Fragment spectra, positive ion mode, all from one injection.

add_spectrum(spectrum_id="S1", precursor_mz=707.2162, precursor_charge="1+", data=[(137.0601, 1.00, "C8H9O2+"), (247.0588, 0.25, "C11H12NaO5+"), (298.0905, 0.18), (299.0936, 0.15, "C17H15O5+"), (301.1080, 0.10, "C17H17O5+"), (350.1319, 0.11, "C25H18O2+•"), (351.1556, 0.28), (352.1580, 0.26), (363.1068, 0.19, "C16H20NaO8+"), (397.1595, 0.10), (398.1610, 0.11), (409.1116, 0.37, "C17H22NaO10+"), (480.1974, 0.23), (481.1996, 0.32)])
Result: C31H40NaO17+; most likely C31H40O17 as [M+Na]+. No structure assigned. A better scan would help confirm this. Retention time: 9.8 min.

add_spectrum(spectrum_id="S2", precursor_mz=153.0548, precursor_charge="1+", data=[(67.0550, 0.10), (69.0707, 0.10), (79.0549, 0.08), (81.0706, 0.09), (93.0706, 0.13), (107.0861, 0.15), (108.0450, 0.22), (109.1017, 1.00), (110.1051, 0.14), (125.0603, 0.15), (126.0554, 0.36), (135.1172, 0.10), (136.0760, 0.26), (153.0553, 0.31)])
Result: Best ion formula, uncertain: C8H9O3+. Some main peaks are unassigned, so the spectrum may be mixed. Retention time: 9.8 min.

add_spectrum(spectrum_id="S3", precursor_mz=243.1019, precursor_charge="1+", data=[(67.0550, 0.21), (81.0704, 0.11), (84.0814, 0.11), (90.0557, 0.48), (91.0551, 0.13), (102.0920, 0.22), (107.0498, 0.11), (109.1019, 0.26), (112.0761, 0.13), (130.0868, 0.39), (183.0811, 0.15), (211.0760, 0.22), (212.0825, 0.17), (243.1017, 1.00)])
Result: Mass differences fit CH4O to 211.0760, C2H4O2 to 183.0811. By mass alone: 112.0761 C6H10NO+, 109.1019 C8H13+, 107.0498 C7H7O+, 102.0920 C5H12NO+, 91.0551 C7H7+, 90.0557 C3H8NO2+, 84.0814 C5H10N+, 81.0704 C6H9+, 67.0550 C5H7+. No confident formula. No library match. Retention time: 9.9 min.

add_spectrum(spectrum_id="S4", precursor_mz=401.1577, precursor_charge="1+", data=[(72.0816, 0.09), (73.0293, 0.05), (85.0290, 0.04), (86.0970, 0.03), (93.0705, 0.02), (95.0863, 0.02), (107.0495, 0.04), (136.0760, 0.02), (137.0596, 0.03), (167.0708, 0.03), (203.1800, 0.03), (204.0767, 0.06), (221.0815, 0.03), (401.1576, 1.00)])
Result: By mass alone: 136.0760 C8H10NO+, 107.0495 C7H7O+, 95.0863 C7H11+, 93.0705 C7H9+, 86.0970 C5H12N+, 85.0290 C4H5O2+, 72.0816 C4H10N+. No confident formula. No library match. Retention time: 9.9 min.

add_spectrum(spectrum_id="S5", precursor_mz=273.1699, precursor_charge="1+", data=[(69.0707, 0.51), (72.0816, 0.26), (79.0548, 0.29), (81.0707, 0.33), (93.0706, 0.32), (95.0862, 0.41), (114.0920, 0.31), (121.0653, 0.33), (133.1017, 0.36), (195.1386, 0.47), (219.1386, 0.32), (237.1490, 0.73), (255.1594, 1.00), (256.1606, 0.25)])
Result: Mass differences fit H2O to 255.1594, 2 H2O to 237.1490, 3 H2O to 219.1386. By mass alone: 114.0920 C6H12NO+, 95.0862 C7H11+, 93.0706 C7H9+, 81.0707 C6H9+, 79.0548 C6H7+, 72.0816 C4H10N+, 69.0707 C5H9+. No confident formula. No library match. Retention time: 9.7 min.

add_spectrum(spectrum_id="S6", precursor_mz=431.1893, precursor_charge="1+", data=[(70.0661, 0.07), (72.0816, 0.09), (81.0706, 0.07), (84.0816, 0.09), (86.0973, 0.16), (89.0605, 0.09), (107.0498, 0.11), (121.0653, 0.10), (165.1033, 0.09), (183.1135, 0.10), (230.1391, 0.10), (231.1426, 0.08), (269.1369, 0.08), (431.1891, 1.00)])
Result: Mass differences fit C6H10O5 to 269.1369. By mass alone: 165.1033 C9H13N2O+, 121.0653 C8H9O+, 107.0498 C7H7O+, 89.0605 C4H9O2+, 86.0973 C5H12N+, 84.0816 C5H10N+, 81.0706 C6H9+, 72.0816 C4H10N+. Tentative formulas, best first: C16H27N6O8+, score 0.22. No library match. Retention time: 9.9 min.

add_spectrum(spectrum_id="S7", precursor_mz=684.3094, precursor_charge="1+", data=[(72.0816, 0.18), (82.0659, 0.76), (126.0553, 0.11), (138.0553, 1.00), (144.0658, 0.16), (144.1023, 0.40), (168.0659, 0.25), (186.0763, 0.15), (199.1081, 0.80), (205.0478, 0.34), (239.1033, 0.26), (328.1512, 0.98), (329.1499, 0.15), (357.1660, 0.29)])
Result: By mass alone: 168.0659 C8H10NO3+, 144.1023 C7H14NO2+, 144.0658 C6H10NO3+, 138.0553 C7H8NO2+, 126.0553 C6H8NO2+, 82.0659 C5H8N+, 72.0816 C4H10N+. No confident formula. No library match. Retention time: 9.9 min.

add_spectrum(spectrum_id="S8", precursor_mz=237.1852, precursor_charge="1+", data=[(67.0550, 0.14, "C5H7+"), (71.0500, 0.17, "C4H7O+"), (81.0707, 0.31, "C6H9+"), (93.0706, 0.38, "C7H9+"), (95.0863, 0.23, "C7H11+"), (105.0706, 0.18, "C8H9+"), (107.0862, 0.38, "C8H11+"), (123.1174, 0.20, "C9H15+"), (133.1017, 0.50, "C10H13+"), (135.1172, 0.28, "C10H15+"), (151.1121, 0.23, "C10H15O+ (loss of C5H10O)"), (179.1072, 0.33, "C11H15O2+ (loss of C4H10)"), (197.1178, 1.00), (237.1854, 0.17, "C15H25O2+ precursor")])
Result: C15H25O2+; most likely C15H24O2 as [M+H]+. No structure assigned. Retention time: 9.7 min.

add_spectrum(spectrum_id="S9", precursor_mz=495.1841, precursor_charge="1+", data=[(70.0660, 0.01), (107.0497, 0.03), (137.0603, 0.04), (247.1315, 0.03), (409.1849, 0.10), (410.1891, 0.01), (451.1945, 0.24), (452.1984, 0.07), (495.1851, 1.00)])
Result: C22H32NaO11+; most likely C22H32O11 as [M+Na]+. No structure assigned. Retention time: 9.8 min.

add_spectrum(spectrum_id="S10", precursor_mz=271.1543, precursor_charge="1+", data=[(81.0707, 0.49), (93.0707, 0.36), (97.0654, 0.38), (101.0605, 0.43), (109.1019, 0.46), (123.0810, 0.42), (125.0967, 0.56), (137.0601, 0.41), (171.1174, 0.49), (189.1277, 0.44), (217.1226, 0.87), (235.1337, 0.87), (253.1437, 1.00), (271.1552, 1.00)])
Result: Mass differences fit H2O to 253.1437, 2 H2O to 235.1337, 3 H2O to 217.1226, C6H10O4 to 125.0967. By mass alone: 125.0967 C8H13O+, 123.0810 C8H11O+, 109.1019 C8H13+, 101.0605 C5H9O2+, 97.0654 C6H9O+, 93.0707 C7H9+, 81.0707 C6H9+. No confident formula. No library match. Retention time: 9.9 min.

add_spectrum(spectrum_id="S11", precursor_mz=452.2502, precursor_charge="1+", data=[(85.0290, 0.15, "C4H5O2+"), (107.0491, 0.28, "C7H7O+"), (107.0853, 0.25, "C8H11+"), (137.0594, 0.34), (167.0695, 0.15), (173.1322, 0.22), (195.1374, 0.27), (203.0517, 0.43), (203.1035, 0.40), (237.1494, 0.55, "C14H21O3+"), (237.1840, 0.33), (255.1594, 1.00, "C14H23O4+"), (273.1701, 0.63, "C14H25O5+"), (291.1205, 0.81)])
Result: C20H38NO10+; most likely C20H34O10 as [M+NH4]+. No structure assigned. Retention time: 9.8 min.

add_spectrum(spectrum_id="S12", precursor_mz=324.2021, precursor_charge="1+", data=[(71.0864, 0.23, "C5H11+"), (85.0291, 0.23, "C4H5O2+"), (99.0811, 0.37, "C6H11O+"), (107.0498, 0.97, "C7H7O+"), (127.1122, 0.26, "C8H15O+"), (144.0811, 0.35, "C10H10N+"), (145.1227, 1.00, "C8H17O2+"), (146.1259, 0.13), (158.0966, 0.12, "C11H12N+"), (160.0762, 0.21, "C10H10NO+"), (202.0867, 0.90), (219.1137, 0.29), (248.1076, 0.53), (308.1288, 0.94)])
Result: Best ion formula, uncertain: C14H30NO7+. Another ion of the same compound would help confirm this. Retention time: 9.7 min.

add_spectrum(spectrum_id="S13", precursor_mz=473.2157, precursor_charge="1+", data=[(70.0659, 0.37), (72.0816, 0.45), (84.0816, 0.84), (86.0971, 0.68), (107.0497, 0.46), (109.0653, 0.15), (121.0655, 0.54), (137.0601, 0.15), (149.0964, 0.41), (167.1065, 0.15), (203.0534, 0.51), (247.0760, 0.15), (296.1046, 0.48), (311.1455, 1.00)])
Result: By mass alone: 149.0964 C10H13O+, 121.0655 C8H9O+, 109.0653 C7H9O+, 107.0497 C7H7O+, 86.0971 C5H12N+, 84.0816 C5H10N+, 72.0816 C4H10N+, 70.0659 C4H8N+. No confident formula. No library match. Retention time: 9.8 min.

add_spectrum(spectrum_id="S14", precursor_mz=457.2412, precursor_charge="1+", data=[(84.0815, 0.27, "C5H10N+"), (93.0706, 0.12, "C7H9+"), (95.0861, 0.03, "C7H11+"), (107.0863, 0.06, "C8H11+"), (135.1172, 0.06, "C10H15+"), (144.1023, 0.05, "C7H14NO2+"), (203.0533, 0.09), (277.1783, 0.15, "C13H21N6O+"), (278.1815, 0.03), (279.1936, 0.05), (306.1558, 0.14, "C13H24NO7+"), (413.2175, 0.25), (414.2213, 0.08), (457.2416, 1.00, "C19H33N6O7+ precursor")])
Result: Best ion formula, uncertain: C19H33N6O7+. The call may need more than this one scan. Retention time: 9.8 min.

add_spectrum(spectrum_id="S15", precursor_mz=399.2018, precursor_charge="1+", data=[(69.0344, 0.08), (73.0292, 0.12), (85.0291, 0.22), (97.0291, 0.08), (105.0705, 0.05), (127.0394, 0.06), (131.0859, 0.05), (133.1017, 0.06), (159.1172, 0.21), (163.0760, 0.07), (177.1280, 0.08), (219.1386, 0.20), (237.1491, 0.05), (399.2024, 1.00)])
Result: Mass differences fit C6H10O5 to 237.1491, C6H12O6 to 219.1386. By mass alone: 159.1172 C12H15+, 133.1017 C10H13+, 131.0859 C10H11+, 127.0394 C6H7O3+, 105.0705 C8H9+, 97.0291 C5H5O2+, 85.0291 C4H5O2+, 73.0292 C3H5O2+. No confident formula. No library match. Retention time: 9.7 min.

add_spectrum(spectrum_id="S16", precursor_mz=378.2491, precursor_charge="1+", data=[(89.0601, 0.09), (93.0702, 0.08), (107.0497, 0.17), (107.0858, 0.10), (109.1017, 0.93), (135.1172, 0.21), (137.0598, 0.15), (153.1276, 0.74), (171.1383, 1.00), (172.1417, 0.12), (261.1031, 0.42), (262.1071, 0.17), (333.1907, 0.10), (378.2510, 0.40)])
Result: By mass alone: 171.1383 C10H19O2+, 135.1172 C10H15+, 109.1017 C8H13+, 107.0858 C8H11+, 107.0497 C7H7O+, 93.0702 C7H9+, 89.0601 C4H9O2+. No confident formula. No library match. Retention time: 9.8 min.

add_spectrum(spectrum_id="S17", precursor_mz=390.1762, precursor_charge="1+", data=[(57.0709, 0.08, "C4H9+"), (71.0864, 0.13, "C5H11+"), (85.0290, 0.05, "C4H5O2+"), (97.0290, 0.05, "C5H5O2+"), (107.0498, 0.07, "C7H7O+"), (131.0494, 0.05, "C9H7O+"), (137.0601, 0.05, "C8H9O2+"), (149.0238, 1.00, "C8H5O3+"), (151.0757, 0.53, "C9H11O2+"), (152.0791, 0.06), (167.0347, 0.16, "C8H7O4+"), (192.0394, 0.06), (193.0433, 0.05), (341.1381, 0.05)])
Result: C17H28NO9+; most likely C17H24O9 as [M+NH4]+. No structure assigned. Retention time: 9.8 min.

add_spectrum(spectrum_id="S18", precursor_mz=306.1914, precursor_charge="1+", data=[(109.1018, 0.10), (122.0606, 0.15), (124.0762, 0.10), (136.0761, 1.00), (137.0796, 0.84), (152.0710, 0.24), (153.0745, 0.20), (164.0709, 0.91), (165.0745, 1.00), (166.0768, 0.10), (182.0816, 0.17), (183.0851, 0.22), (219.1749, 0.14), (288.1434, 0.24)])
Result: Best ion formula, uncertain: C14H28NO6+. Retention time: 9.9 min.

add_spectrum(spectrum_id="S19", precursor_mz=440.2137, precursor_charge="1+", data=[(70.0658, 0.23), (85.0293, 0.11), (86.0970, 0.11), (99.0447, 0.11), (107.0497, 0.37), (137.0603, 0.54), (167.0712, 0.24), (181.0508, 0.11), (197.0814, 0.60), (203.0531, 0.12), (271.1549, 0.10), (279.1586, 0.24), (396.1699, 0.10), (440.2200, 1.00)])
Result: Tentative formulas, best first: C18H34NO11+, score 0.71. If C18H34NO11+: fragment formulas: 271.1549 C14H23O5+, 197.0814 C10H13O4+, 181.0508 C9H9O4+, 167.0712 C9H11O3+, 137.0603 C8H9O2+, 107.0497 C7H7O+, 99.0447 C5H7O2+, 85.0293 C4H5O2+. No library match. Retention time: 9.7 min.

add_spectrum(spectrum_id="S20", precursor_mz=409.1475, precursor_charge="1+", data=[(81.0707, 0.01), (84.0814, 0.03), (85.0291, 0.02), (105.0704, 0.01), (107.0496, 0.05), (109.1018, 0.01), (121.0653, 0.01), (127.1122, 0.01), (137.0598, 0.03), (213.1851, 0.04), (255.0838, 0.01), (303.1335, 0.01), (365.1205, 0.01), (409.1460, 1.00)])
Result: By mass alone: 127.1122 C8H15O+, 121.0653 C8H9O+, 109.1018 C8H13+, 107.0496 C7H7O+, 105.0704 C8H9+, 85.0291 C4H5O2+, 84.0814 C5H10N+, 81.0707 C6H9+. No confident formula. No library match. Retention time: 9.8 min.

add_spectrum(spectrum_id="S21", precursor_mz=295.1520, precursor_charge="1+", data=[(88.0765, 0.03), (97.0294, 0.02, "C5H5O2+"), (105.0706, 0.08, "C8H9+"), (107.0497, 0.02, "C7H7O+"), (131.0499, 0.03, "C9H7O+"), (133.0654, 0.06, "C9H9O+"), (135.0811, 0.02, "C9H11O+"), (137.0606, 0.02, "C8H9O2+"), (145.0656, 0.02, "C10H9O+"), (151.0762, 0.03, "C9H11O2+"), (163.0760, 0.08), (184.0206, 0.03), (277.1420, 0.02, "C14H22NaO4+ (loss of H2O)"), (295.1534, 1.00, "C14H24NaO5+ precursor")])
Result: Best ion formula, uncertain: C14H24NaO5+. Another ion of the same compound would help confirm this. Retention time: 9.8 min.

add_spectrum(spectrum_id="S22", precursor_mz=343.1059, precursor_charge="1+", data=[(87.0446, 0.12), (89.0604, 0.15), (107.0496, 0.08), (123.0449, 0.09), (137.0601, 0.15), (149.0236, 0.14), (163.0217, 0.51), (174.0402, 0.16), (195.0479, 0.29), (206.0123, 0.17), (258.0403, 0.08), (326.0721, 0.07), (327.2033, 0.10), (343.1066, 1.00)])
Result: By mass alone: 149.0236 C8H5O3+, 123.0449 C7H7O2+, 107.0496 C7H7O+, 89.0604 C4H9O2+, 87.0446 C4H7O2+. No confident formula. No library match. Retention time: 9.9 min.

add_spectrum(spectrum_id="S23", precursor_mz=327.1320, precursor_charge="1+", data=[(82.0658, 0.05, "C5H8N+"), (89.0603, 0.02), (98.9849, 0.13), (131.0498, 0.02, "C9H7O+"), (132.0425, 0.06, "C6H7NNaO+"), (133.0657, 0.03, "C9H9O+"), (137.0601, 0.07, "C8H9O2+"), (163.0760, 0.04, "C10H11O2+"), (174.9925, 0.02), (191.0559, 0.25, "C8H10NNaO3+•"), (192.0603, 0.02), (199.1085, 0.03, "C9H15N2O3+"), (204.0643, 0.02, "C9H11NNaO3+"), (327.1320, 1.00, "C16H20N2NaO4+ precursor")])
Result: Best ion formula, uncertain: C16H20N2NaO4+. Retention time: 9.9 min.
Structure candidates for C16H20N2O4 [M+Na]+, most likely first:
  Tomaymycin, CC=C1CC2C(OC)Nc3cc(O)c(OC)cc3C(=O)N2C1 (22%)
  not listed (78%)

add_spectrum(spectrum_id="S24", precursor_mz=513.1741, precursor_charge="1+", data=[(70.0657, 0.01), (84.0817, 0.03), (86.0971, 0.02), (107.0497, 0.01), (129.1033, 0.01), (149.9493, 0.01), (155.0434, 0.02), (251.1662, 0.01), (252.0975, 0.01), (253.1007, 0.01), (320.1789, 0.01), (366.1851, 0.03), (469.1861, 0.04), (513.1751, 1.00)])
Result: Mass differences fit CO2 to 469.1861. By mass alone: 129.1033 C6H13N2O+, 107.0497 C7H7O+, 86.0971 C5H12N+, 70.0657 C4H8N+. No confident formula. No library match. Retention time: 9.9 min.

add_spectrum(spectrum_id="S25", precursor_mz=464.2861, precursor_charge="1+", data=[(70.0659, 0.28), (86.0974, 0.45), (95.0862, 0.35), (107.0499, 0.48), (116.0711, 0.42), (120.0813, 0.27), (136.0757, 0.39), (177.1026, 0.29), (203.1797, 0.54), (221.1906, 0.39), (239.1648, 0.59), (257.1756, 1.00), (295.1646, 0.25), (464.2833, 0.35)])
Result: By mass alone: 120.0813 C8H10N+, 116.0711 C5H10NO2+, 107.0499 C7H7O+, 95.0862 C7H11+, 70.0659 C4H8N+. No confident formula. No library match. Retention time: 9.9 min.

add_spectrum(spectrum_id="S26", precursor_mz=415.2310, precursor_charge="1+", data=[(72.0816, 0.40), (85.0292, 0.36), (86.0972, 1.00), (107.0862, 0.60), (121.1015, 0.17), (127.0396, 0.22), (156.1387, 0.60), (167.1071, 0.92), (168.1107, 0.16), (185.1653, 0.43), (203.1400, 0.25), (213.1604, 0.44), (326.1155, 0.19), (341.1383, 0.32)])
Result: By mass alone: 156.1387 C9H18NO+, 127.0396 C6H7O3+, 121.1015 C9H13+, 107.0862 C8H11+, 86.0972 C5H12N+, 85.0292 C4H5O2+, 72.0816 C4H10N+. No confident formula. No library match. Retention time: 9.9 min.

add_spectrum(spectrum_id="S27", precursor_mz=231.0502, precursor_charge="1+", data=[(69.0344, 0.37, "C4H5O+"), (71.0500, 0.44, "C4H7O+"), (81.0343, 0.35, "C5H5O+"), (81.0706, 0.57, "C6H9+"), (93.0705, 0.81), (95.0863, 0.75), (97.0291, 0.50, "C5H5O2+"), (109.1018, 0.87), (121.1016, 0.38), (135.1173, 1.00), (177.1278, 0.37), (177.1640, 0.42), (195.1748, 0.65), (213.1852, 0.55)])
Result: Best ion formula, uncertain: C9H11O7+. The call may need more than this one scan. Retention time: 9.8 min.
Structure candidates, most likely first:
  O=C(O)CC(=O)OCC1OC(O)C(O)C(O)C1O as [M+H-2H2O]+ (30%)
  O=C1CC(=O)OC2C(O)C(O)OC(CO1)C2O as [M+H-H2O]+ (7%)
  O=C(O)CC(=O)OC1C(O)C(O)OC(CO)C1O as [M+H-2H2O]+ (5%)
  not listed (58%)

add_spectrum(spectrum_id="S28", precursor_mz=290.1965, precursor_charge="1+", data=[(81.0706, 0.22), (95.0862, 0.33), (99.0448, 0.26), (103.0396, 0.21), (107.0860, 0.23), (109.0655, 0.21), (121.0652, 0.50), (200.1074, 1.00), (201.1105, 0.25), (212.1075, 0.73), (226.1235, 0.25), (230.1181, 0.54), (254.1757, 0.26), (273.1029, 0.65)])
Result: Mass differences fit 2 H2O to 254.1757. By mass alone: 103.0396 C4H7O3+, 99.0448 C5H7O2+, 95.0862 C7H11+, 81.0706 C6H9+. No confident formula. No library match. Retention time: 9.9 min.

add_spectrum(spectrum_id="S29", precursor_mz=552.2086, precursor_charge="1+", data=[(85.0292, 0.09, "C4H5O2+"), (137.0601, 1.00, "C8H9O2+"), (138.0634, 0.09), (201.0550, 0.09, "C12H9O3+"), (207.0656, 0.12, "C11H11O4+"), (265.0863, 0.13, "C17H13O3+"), (293.0812, 0.13), (307.0967, 0.14), (325.1078, 0.24, "C19H17O5+"), (343.1183, 0.34, "C19H19O6+"), (344.1214, 0.08), (355.1185, 0.24, "C20H19O6+"), (356.1223, 0.06), (373.1294, 0.18, "C20H21O7+")])
Result: Tentatively Aegineoside, COc1cc(C2Oc3c(OC)cc(C=CC(=O)O)cc3C2CO)ccc1OC1OC(CO)C(O)C(O)C1O or a related isomer (C26H30O12, [M+NH4]+). Class: 2-arylbenzofuran flavonoids. Retention time: 9.7 min.

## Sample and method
Sample origin: Cyrtopodium glutiniferum
Instrument: Q Exactive Plus
Study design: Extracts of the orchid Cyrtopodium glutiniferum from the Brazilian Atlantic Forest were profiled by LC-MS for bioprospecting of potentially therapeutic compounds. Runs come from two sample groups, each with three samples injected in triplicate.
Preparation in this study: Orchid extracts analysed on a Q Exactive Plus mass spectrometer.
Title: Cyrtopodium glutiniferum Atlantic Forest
